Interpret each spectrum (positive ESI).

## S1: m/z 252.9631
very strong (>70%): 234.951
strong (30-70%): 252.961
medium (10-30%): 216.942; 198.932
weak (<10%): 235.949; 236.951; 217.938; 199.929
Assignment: Likely inorganic or metal-containing ion. It comes off at 0.8 min.

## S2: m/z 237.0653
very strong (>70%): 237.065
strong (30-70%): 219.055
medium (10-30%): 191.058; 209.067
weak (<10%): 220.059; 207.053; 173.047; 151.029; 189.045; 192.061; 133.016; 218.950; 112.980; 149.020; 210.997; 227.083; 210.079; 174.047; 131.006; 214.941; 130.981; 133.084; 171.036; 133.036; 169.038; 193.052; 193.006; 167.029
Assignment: Likely metal adduct ion. It comes off at 0.8 min.

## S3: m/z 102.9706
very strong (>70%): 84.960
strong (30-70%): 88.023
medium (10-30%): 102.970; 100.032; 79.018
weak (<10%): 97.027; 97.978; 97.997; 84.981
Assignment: Likely inorganic or metal-containing ion. This scan alone may not settle the call. It comes off at 0.9 min.

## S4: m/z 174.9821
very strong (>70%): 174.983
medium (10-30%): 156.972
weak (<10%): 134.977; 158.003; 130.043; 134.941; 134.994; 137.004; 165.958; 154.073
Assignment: Likely inorganic or metal-containing ion. This scan alone may not settle the call. It comes off at 0.9 min.

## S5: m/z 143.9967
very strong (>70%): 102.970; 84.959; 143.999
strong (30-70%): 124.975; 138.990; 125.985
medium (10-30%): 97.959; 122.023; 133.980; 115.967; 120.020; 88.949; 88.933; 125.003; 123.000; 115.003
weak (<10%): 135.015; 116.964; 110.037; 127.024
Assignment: Likely inorganic or metal-containing ion. This scan alone may not settle the call. It comes off at 1.0 min.

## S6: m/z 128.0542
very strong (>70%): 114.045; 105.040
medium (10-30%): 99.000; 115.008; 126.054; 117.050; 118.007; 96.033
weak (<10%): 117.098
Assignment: Ion formula probably C6H10NS+. This scan alone may not settle the call. Much of the strong signal is not assigned to this ion. It comes off at 1.0 min.

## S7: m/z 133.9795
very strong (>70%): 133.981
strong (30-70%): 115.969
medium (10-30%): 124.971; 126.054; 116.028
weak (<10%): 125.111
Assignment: Likely inorganic or metal-containing ion. This scan alone may not settle the call. It comes off at 1.0 min.

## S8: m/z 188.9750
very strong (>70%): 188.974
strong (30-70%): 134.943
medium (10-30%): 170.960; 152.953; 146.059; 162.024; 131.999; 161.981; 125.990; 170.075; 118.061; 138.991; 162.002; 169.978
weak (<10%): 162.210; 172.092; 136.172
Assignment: Likely inorganic or metal-containing ion. This scan alone may not settle the call. It comes off at 1.0 min.

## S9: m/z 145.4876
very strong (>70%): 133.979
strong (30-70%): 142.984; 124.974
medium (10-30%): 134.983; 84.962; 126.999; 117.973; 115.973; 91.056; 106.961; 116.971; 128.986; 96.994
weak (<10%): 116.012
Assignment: Likely inorganic or metal-containing ion. It comes off at 1.1 min.

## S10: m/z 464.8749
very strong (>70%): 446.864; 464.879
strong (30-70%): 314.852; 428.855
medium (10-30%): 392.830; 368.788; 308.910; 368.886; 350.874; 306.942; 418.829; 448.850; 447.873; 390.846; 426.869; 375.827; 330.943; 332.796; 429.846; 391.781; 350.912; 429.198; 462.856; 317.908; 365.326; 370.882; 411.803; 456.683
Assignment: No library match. No confident formula. Neutral losses: H2O to 446.864, 2 H2O to 428.855, C2H6O to 418.829. It comes off at 1.1 min.

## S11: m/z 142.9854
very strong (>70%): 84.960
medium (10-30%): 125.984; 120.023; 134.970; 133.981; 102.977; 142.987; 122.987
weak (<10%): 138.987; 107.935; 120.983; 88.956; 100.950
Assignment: Likely inorganic or metal-containing ion. It comes off at 1.1 min.

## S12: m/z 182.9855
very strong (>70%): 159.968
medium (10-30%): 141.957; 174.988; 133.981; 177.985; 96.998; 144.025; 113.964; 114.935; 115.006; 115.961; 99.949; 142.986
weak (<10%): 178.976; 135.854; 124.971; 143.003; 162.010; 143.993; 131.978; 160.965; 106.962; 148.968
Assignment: Likely inorganic or metal-containing ion. This scan alone may not settle the call. It comes off at 1.1 min.

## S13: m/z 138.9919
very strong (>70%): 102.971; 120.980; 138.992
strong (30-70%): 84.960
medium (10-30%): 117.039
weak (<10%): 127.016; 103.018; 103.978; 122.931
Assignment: Reads as calcium adduct ion (CaCH7O5+). It comes off at 1.2 min.

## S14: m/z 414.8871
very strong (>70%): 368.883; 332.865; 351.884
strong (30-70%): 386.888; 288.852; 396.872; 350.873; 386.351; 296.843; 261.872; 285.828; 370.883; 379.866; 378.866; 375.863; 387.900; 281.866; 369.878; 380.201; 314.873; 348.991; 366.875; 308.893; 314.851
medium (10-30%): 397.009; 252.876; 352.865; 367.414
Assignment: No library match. No confident formula. Neutral losses: 2 H2O to 378.866, CH2O2 to 368.883, CH2O2 + H2O to 350.873. It comes off at 1.2 min.

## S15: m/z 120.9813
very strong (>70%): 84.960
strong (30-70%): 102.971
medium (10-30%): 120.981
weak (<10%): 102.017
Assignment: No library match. No confident formula. Neutral losses: H2O to 102.971, 2 H2O to 84.960. It comes off at 1.3 min.

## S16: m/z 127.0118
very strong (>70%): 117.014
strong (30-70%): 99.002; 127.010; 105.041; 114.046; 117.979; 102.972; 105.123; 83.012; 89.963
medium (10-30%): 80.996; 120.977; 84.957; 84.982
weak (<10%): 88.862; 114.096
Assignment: Likely inorganic or metal-containing ion. This scan alone may not settle the call. It comes off at 1.3 min.

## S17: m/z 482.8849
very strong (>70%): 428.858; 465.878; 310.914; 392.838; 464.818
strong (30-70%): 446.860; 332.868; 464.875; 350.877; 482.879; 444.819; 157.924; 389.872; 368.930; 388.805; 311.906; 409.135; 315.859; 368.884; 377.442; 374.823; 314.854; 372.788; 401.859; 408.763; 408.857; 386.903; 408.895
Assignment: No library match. No confident formula. Neutral losses: H2O to 464.875, 2 H2O to 446.860. It comes off at 1.3 min.

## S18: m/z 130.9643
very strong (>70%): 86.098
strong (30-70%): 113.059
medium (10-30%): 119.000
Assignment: Likely inorganic or metal-containing ion. This scan alone may not settle the call. It comes off at 1.3 min.

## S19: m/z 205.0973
very strong (>70%): 188.071 [C11H10NO2+]
strong (30-70%): 146.060 [C9H8NO+]
medium (10-30%): 205.098 [C11H13N2O2+ precursor]; 189.076; 144.078; 159.097; 173.057
weak (<10%): 124.975; 183.987; 179.000; 185.961; 167.927
Assignment: [M+H]+ of C11H12N2O2, probably Tryptophan, NC(Cc1c[nH]c2ccccc12)C(=O)O. Class: Indoles and derivatives. This scan alone may not settle the call. It comes off at 1.3 min.
Chance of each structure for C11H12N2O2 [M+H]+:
- 72% Tryptophan, NC(Cc1c[nH]c2ccccc12)C(=O)O
- 28% other

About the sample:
Source: Homo sapiens
Instrument: maXis
Method: C18 reverse phase, ESI positive, maXis
Extract: ethanol-water 1:1
Material: facial skin swab
Clinical group: healthy
Project: Shiseido skin samples
Tags: skin, beauty products
